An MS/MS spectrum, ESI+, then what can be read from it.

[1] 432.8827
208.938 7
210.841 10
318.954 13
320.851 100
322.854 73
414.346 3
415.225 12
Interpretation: Likely inorganic or metal-containing ion. Retention time: 4516 s.

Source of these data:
Species: Mus musculus
MS platform: LTQ Orbitrap Velos
Method: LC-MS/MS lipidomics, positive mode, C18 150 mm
Material: brain cortex
Treatment: mock (PBS)
Extract: MPLEx chloroform/methanol, lipid phase
Time: 4 days
Strain: C57BL/6J
Title: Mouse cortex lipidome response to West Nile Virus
